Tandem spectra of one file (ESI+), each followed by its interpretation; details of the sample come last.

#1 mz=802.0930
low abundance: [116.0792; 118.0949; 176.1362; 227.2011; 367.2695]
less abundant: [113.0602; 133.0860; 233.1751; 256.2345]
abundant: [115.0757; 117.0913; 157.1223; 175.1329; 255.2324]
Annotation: Small ions: 117.0913 C6H13O2+, 115.0757 C6H11O2+, 113.0602 C6H9O2+. Formula: undetermined. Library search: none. Observed at 31.9 min.

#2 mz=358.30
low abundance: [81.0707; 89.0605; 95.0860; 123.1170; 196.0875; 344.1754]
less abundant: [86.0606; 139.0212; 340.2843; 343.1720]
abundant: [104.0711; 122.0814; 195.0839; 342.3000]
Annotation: Small ions: 122.0814 C4H12NO3+, 104.0711 C4H10NO2+, 86.0606 C4H8NO+. Formula: undetermined. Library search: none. Observed at 31.9 min.

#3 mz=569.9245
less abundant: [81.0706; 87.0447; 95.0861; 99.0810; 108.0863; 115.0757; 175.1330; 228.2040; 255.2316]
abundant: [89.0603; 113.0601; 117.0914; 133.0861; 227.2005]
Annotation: Small ions: 117.0914 C6H13O2+, 115.0757 C6H11O2+, 113.0601 C6H9O2+, 99.0810 C6H11O+, 95.0861 C7H11+, 89.0603 C4H9O2+, 87.0447 C4H7O2+, 81.0706 C6H9+. Formula: undetermined. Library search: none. Observed at 31.9 min.

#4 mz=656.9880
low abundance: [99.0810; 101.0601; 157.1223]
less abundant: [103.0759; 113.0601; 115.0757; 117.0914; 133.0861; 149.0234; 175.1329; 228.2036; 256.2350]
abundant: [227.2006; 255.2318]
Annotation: Small ions: 117.0914 C6H13O2+, 115.0757 C6H11O2+, 113.0601 C6H9O2+, 103.0759 C5H11O2+. Formula: undetermined. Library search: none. Observed at 31.9 min.

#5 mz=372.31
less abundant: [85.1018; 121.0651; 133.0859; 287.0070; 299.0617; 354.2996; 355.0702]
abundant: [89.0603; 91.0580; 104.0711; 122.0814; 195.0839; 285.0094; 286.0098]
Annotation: Small ions: 122.0814 C4H12NO3+, 121.0651 C8H9O+, 104.0711 C4H10NO2+, 89.0603 C4H9O2+, 85.1018 C6H13+. Formula: undetermined. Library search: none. Observed at 31.9 min.

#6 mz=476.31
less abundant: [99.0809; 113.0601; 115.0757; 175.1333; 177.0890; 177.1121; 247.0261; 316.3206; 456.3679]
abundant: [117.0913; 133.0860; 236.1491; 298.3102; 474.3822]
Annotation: Small ions: 117.0913 C6H13O2+, 115.0757 C6H11O2+, 113.0601 C6H9O2+, 99.0809 C6H11O+. Formula: undetermined. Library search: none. Observed at 31.9 min.

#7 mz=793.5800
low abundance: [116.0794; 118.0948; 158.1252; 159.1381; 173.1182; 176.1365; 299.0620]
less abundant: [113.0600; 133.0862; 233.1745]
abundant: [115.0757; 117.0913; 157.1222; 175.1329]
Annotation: Small ions: 117.0913 C6H13O2+, 115.0757 C6H11O2+, 113.0600 C6H9O2+. Formula: undetermined. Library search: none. Observed at 31.9 min.

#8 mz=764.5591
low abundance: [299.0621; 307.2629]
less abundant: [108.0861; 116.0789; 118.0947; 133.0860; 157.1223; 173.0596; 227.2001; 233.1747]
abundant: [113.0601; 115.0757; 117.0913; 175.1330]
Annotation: Small ions: 117.0913 C6H13O2+, 115.0757 C6H11O2+, 113.0601 C6H9O2+. Formula: undetermined. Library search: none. Observed at 31.9 min.

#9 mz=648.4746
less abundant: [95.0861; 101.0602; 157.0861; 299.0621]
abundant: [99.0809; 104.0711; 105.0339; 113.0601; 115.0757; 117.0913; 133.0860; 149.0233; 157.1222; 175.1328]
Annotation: Small ions: 117.0913 C6H13O2+, 115.0757 C6H11O2+, 113.0601 C6H9O2+, 104.0711 C4H10NO2+, 101.0602 C5H9O2+, 99.0809 C6H11O+, 95.0861 C7H11+. Formula: undetermined. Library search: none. Observed at 31.9 min.

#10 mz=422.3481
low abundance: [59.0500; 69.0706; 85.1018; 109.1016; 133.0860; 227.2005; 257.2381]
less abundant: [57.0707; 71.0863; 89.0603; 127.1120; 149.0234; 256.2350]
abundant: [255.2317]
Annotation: Small ions: 89.0603 C4H9O2+, 71.0863 C5H11+, 57.0707 C4H9+. Formula: undetermined. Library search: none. Observed at 31.9 min.

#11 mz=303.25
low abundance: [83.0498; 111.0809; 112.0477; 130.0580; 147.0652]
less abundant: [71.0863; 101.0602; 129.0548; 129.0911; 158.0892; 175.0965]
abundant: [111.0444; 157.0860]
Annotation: Small ions: 101.0602 C5H9O2+, 71.0863 C5H11+. Formula: undetermined. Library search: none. Observed at 31.9 min.

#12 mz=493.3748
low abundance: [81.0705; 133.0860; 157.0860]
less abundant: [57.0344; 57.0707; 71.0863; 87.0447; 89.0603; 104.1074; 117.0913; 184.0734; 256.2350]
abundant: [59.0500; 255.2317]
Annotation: Small ions: 117.0913 C6H13O2+, 104.1074 C5H14NO+, 89.0603 C4H9O2+, 87.0447 C4H7O2+, 71.0863 C5H11+, 59.0500 C3H7O+, 57.0707 C4H9+, 57.0344 C3H5O+. Formula: undetermined. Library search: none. Observed at 31.9 min.

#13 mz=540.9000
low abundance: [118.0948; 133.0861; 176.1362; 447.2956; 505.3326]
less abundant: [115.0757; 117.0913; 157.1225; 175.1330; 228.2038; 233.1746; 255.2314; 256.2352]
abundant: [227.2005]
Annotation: Small ions: 117.0913 C6H13O2+, 115.0757 C6H11O2+. Formula: undetermined. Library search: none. Observed at 31.9 min.

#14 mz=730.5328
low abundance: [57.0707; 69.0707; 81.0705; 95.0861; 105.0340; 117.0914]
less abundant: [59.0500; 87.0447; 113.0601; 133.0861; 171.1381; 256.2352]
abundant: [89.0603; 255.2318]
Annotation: Small ions: 113.0601 C6H9O2+, 89.0603 C4H9O2+, 87.0447 C4H7O2+, 59.0500 C3H7O+. Formula: undetermined. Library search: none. Observed at 32.0 min.

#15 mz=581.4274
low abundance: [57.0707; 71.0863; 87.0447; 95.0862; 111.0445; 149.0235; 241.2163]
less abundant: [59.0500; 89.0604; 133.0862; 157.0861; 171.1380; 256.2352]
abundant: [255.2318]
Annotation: Small ions: 89.0604 C4H9O2+, 59.0500 C3H7O+. Formula: undetermined. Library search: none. Observed at 32.0 min.

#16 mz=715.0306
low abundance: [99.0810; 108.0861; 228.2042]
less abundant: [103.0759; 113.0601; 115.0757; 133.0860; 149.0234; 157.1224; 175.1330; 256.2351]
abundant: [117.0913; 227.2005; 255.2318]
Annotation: Small ions: 117.0913 C6H13O2+, 115.0757 C6H11O2+, 113.0601 C6H9O2+, 103.0759 C5H11O2+. Formula: undetermined. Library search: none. Observed at 32.0 min.

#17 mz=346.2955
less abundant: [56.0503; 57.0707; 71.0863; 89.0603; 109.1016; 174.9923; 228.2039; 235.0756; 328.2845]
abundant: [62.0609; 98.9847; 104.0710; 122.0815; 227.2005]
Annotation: Small ions: 122.0815 C4H12NO3+, 109.1016 C8H13+, 104.0710 C4H10NO2+, 89.0603 C4H9O2+, 71.0863 C5H11+, 62.0609 C2H8NO+, 57.0707 C4H9+, 56.0503 C3H6N+. Formula: undetermined. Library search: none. Observed at 32.0 min.

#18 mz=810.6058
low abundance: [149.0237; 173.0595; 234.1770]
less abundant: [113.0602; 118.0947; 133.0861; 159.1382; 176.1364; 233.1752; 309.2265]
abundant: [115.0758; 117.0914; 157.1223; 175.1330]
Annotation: Small ions: 117.0914 C6H13O2+, 115.0758 C6H11O2+, 113.0602 C6H9O2+. Formula: undetermined. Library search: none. Observed at 32.0 min.

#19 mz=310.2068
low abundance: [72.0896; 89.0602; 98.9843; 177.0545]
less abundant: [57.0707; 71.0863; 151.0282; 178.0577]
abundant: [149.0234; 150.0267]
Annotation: Small ions: 71.0863 C5H11+, 57.0707 C4H9+. Formula: undetermined. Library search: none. Observed at 32.0 min.

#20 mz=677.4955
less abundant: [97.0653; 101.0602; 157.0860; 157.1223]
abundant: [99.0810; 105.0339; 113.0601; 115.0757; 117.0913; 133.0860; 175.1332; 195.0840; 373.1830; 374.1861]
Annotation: Small ions: 117.0913 C6H13O2+, 115.0757 C6H11O2+, 113.0601 C6H9O2+, 101.0602 C5H9O2+, 99.0810 C6H11O+, 97.0653 C6H9O+. Formula: undetermined. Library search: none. Observed at 32.0 min.

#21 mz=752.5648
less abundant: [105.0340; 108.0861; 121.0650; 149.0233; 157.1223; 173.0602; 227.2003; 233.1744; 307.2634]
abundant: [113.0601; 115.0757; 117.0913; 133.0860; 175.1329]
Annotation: Small ions: 121.0650 C8H9O+, 117.0913 C6H13O2+, 115.0757 C6H11O2+, 113.0601 C6H9O2+. Formula: undetermined. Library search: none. Observed at 32.0 min.

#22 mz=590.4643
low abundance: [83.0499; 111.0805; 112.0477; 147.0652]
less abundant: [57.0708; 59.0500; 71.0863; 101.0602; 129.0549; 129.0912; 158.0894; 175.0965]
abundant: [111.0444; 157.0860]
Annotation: Small ions: 129.0549 C6H9O3+, 111.0444 C6H7O2+, 101.0602 C5H9O2+, 71.0863 C5H11+, 59.0500 C3H7O+, 57.0708 C4H9+. Formula: undetermined. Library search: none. Observed at 32.0 min.

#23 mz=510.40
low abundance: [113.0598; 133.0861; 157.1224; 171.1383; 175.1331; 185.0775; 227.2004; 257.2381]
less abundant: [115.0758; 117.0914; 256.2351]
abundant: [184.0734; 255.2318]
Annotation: Small ions: 117.0914 C6H13O2+, 115.0758 C6H11O2+. Formula: undetermined. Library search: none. Observed at 32.0 min.

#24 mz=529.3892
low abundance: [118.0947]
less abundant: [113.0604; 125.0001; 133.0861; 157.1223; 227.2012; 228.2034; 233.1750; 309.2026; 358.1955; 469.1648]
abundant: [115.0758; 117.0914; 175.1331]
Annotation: Small ions: 117.0914 C6H13O2+, 115.0758 C6H11O2+, 113.0604 C6H9O2+. Formula: undetermined. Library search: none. Observed at 32.0 min.

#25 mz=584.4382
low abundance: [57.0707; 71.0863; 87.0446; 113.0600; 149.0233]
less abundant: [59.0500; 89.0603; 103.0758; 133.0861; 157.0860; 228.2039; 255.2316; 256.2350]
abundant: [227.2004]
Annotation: Small ions: 103.0758 C5H11O2+, 89.0603 C4H9O2+, 59.0500 C3H7O+. Formula: undetermined. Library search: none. Observed at 32.0 min.

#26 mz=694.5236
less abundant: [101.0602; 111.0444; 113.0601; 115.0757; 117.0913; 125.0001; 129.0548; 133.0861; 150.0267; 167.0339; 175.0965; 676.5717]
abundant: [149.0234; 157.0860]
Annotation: Small ions: 117.0913 C6H13O2+, 115.0757 C6H11O2+, 113.0601 C6H9O2+, 111.0444 C6H7O2+, 101.0602 C5H9O2+. Formula: undetermined. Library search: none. Observed at 32.0 min.

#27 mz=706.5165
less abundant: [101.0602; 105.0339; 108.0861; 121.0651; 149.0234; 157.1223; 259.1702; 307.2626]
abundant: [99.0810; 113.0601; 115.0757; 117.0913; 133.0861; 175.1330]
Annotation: Small ions: 121.0651 C8H9O+, 117.0913 C6H13O2+, 115.0757 C6H11O2+, 113.0601 C6H9O2+, 101.0602 C5H9O2+, 99.0810 C6H11O+. Formula: undetermined. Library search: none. Observed at 32.0 min.

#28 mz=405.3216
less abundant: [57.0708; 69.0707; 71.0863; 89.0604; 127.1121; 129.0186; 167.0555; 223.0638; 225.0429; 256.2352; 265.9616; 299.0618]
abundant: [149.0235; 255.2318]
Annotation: Small ions: 127.1121 C8H15O+, 89.0604 C4H9O2+, 71.0863 C5H11+, 69.0707 C5H9+, 57.0708 C4H9+. Formula: undetermined. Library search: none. Observed at 32.1 min.

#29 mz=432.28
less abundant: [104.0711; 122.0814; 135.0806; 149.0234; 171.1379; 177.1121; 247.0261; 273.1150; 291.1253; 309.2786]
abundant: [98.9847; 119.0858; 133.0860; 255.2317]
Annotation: Small ions: 122.0814 C4H12NO3+, 119.0858 C9H11+, 104.0711 C4H10NO2+. Formula: undetermined. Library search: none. Observed at 32.1 min.

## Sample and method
Species: Theonella swinhoei
Instrument: Q Exactive
Preparation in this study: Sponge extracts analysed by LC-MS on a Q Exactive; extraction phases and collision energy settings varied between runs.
Study: Theonella swinhoei (white chemotype)
Accession: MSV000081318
